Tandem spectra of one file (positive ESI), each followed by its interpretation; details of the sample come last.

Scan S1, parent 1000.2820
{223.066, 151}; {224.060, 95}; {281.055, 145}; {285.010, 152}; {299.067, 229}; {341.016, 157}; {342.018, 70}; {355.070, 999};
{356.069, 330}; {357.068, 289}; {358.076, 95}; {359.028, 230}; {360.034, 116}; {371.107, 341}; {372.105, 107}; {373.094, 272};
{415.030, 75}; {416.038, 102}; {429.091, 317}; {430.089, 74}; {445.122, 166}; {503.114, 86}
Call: Likely siloxane background ion. Confidence 0.95. tR 629 s.

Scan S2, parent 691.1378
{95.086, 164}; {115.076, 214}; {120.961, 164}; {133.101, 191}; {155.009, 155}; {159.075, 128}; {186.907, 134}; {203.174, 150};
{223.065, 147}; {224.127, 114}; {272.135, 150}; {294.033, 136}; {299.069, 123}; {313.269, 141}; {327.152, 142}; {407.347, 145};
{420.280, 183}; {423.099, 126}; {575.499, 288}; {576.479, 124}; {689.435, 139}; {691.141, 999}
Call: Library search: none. Formula: undetermined. Small ions: 133.101 C10H13+, 115.076 C6H11O2+, 95.086 C7H11+. tR 560 s.

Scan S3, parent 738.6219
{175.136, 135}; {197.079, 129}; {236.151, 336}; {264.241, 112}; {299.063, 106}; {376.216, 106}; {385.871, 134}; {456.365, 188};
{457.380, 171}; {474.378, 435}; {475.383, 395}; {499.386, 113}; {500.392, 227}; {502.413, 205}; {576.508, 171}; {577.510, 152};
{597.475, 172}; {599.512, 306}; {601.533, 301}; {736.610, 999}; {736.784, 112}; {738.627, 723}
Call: Tentative composition C44H84NO7+. tR 520 s.

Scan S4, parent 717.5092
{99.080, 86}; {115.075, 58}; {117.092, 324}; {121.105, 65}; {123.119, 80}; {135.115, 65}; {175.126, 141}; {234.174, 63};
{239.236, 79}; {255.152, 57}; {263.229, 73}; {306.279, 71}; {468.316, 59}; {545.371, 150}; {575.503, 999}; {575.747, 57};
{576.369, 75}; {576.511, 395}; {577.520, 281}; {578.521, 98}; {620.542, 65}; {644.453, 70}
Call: Tentative composition C39H74O9P+. Confidence 0.64. tR 502 s.
Annotated peaks: 99.080 C6H11O+; 115.075 C6H11O2+; 117.092 C6H13O2+; 239.236 C16H31O+; 575.503 C37H67O4+; 576.511 C37H68O4+•; 577.520 C37H69O4+
Ranked candidates for C39H73O9P [M+H]+: CCCCCCC=CCCCCCCCCCC(=O)OC(COC(=O)CCCCCCCC=CCCCCCC)COP(=O)(O)OCCO, p=0.30; Phosphatidyl ethanol, CCCCCCC=CCCCCCCCC(=O)OC(COC(=O)CCCCCCCC=CCCCCCCCC)COP(=O)(O)OCCO, p=0.19; none of these, p=0.51

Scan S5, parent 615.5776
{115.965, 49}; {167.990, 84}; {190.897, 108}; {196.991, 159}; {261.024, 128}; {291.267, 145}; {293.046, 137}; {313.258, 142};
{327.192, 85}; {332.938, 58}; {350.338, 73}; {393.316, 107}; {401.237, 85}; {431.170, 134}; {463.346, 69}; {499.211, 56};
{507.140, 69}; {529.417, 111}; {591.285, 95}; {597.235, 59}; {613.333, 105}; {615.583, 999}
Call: Composition C38H76N2NaO2+; not identified further. This ion alone may not settle the call. tR 575 s.

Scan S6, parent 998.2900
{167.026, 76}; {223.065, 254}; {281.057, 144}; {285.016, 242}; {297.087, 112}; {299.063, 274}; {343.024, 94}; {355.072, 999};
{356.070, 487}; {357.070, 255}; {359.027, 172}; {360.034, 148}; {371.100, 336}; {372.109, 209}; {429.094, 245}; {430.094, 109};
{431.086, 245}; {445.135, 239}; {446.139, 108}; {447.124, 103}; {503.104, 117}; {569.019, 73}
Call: Likely siloxane background ion. Confidence 0.95. tR 631 s.

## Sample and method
Mass spectrometer: maXis
Run type: blank
Method: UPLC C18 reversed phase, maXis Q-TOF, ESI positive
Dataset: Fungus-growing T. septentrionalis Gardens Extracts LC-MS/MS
